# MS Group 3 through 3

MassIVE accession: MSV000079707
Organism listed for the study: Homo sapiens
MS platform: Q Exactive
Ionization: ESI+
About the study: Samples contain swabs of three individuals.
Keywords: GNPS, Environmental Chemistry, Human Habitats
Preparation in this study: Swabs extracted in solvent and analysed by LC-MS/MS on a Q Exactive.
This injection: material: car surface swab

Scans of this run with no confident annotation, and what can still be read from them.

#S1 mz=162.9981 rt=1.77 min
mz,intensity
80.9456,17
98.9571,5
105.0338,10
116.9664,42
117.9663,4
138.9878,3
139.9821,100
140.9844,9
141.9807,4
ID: Reads as inorganic or metal-containing ion.

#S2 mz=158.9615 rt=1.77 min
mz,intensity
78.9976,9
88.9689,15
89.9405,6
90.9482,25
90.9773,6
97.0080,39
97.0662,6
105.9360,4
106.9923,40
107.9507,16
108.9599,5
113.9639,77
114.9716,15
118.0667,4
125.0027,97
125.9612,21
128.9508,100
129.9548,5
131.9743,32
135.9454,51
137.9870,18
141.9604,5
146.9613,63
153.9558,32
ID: Reads as inorganic or metal-containing ion.

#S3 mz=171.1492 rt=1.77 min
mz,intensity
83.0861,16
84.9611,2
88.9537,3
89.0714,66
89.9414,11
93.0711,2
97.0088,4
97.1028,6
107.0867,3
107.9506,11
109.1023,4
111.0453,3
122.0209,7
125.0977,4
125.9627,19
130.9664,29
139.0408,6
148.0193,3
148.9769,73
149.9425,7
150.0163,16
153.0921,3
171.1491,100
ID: Ion formula probably C9H19N2O+.

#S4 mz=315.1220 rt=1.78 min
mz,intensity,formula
102.0926,5,
105.0350,19,
149.0597,100,C9H9O2+
150.0631,13,
ID: Ion formula probably C18H19O5+. This ion alone may not settle the call.

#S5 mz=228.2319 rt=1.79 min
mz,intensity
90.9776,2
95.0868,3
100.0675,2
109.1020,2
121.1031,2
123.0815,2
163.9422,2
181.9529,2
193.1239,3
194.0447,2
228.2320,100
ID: Ion formula probably C14H30NO+.

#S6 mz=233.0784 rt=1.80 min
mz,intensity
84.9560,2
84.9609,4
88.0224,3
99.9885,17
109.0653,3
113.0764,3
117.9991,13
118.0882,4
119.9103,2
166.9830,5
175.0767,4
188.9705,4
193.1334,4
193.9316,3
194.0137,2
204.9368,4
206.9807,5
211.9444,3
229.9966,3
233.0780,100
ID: Ion formula C11H14NaO4+; adduct and structure open. This ion alone may not settle the call.

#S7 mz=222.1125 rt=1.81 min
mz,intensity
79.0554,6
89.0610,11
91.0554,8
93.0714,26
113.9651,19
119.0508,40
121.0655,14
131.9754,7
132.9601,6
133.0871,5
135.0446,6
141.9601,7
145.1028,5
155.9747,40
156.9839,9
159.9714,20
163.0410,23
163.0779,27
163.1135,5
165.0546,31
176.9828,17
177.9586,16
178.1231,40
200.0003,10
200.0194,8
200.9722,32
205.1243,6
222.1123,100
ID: Ion formula C12H16NO3+; adduct and structure open. Much of the strong signal is not assigned to this ion.

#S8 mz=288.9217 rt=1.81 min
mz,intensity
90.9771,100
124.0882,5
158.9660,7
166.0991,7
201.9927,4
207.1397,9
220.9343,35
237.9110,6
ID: Reads as inorganic or metal-containing ion.

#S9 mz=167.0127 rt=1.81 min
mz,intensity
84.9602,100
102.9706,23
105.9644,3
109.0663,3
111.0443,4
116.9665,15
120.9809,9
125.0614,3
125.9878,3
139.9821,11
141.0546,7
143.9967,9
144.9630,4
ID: Reads as inorganic or metal-containing ion.

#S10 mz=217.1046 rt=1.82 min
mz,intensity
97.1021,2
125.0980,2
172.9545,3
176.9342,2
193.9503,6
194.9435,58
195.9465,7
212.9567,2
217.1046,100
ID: Reads as inorganic or metal-containing ion.

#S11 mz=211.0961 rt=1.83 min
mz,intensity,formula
81.0710,3,
83.0227,3,
88.0770,4,
93.0712,5,
95.0499,7,C6H7O+
95.0868,4,
99.0455,10,
99.9880,5,
105.0338,59,C7H5O+
107.0867,4,C8H11+
109.0656,4,
109.1026,4,
117.9988,4,
125.0609,3,
125.0980,3,
133.1020,4,
135.0819,4,
135.1176,3,
137.0976,3,
149.0597,100,C9H9O2+ (loss of C2H6O2)
150.0652,13,
151.1139,4,
153.0920,4,
167.0720,4,
190.9360,4,
193.1239,4,
195.1035,3,
211.0977,10,C11H15O4+ (precursor)
ID: Tentatively 2-(2-Hydroxyethoxy)ethyl benzoate, O=C(OCCOCCO)c1ccccc1 or a related isomer (C11H14O4, [M+H]+). Likely class: Benzene and substituted derivatives.
Ranked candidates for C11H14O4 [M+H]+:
  2-(2-Hydroxyethoxy)ethyl benzoate, O=C(OCCOCCO)c1ccccc1 0.43
  something else 0.57

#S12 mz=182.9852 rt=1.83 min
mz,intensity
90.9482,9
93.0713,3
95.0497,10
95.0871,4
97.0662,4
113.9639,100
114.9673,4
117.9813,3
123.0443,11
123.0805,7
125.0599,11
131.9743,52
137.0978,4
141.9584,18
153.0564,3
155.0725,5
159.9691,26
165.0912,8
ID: Likely iron adduct ion: FeC5H7N2O2+.

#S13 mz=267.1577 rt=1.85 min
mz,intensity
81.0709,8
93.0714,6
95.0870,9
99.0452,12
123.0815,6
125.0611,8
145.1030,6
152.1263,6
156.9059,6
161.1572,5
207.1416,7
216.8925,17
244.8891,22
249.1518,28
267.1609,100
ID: Ion formula probably C15H23O4+. This scan alone may not settle the call.

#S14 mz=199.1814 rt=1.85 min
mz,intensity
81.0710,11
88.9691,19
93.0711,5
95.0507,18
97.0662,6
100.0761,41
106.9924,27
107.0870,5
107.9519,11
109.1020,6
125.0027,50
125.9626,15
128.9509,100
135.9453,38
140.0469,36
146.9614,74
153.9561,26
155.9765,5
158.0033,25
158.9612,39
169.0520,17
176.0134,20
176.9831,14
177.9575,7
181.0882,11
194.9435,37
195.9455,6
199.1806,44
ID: Ion formula probably C11H23N2O+. The call may need more than this one scan. Much of the strong signal is not assigned to this ion.

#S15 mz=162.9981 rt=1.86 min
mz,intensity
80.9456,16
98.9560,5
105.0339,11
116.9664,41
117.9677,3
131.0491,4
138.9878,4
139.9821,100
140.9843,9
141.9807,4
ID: Reads as inorganic or metal-containing ion.

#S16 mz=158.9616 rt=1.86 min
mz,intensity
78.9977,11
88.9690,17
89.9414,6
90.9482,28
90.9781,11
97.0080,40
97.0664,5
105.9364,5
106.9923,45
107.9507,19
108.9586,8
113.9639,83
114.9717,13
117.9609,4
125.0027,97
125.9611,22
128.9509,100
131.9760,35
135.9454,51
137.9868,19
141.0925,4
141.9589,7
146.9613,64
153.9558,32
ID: Reads as inorganic or metal-containing ion.

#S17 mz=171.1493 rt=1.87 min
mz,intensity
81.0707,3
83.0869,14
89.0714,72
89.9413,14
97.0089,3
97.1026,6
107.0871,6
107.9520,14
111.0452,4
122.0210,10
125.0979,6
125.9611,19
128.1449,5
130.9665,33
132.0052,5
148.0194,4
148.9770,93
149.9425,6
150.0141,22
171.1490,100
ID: Ion formula probably C9H19N2O+. Much of the strong signal is not assigned to this ion.

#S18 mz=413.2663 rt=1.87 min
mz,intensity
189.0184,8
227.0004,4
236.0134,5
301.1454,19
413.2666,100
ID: Ion formula probably C24H38NaO4+.

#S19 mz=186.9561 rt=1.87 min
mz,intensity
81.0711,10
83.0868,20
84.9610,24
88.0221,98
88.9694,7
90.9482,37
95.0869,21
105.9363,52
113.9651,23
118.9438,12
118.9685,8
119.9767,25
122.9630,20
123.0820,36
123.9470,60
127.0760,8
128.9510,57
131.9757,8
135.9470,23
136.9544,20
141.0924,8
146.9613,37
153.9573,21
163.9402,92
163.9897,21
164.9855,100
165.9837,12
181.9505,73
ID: Reads as inorganic or metal-containing ion.
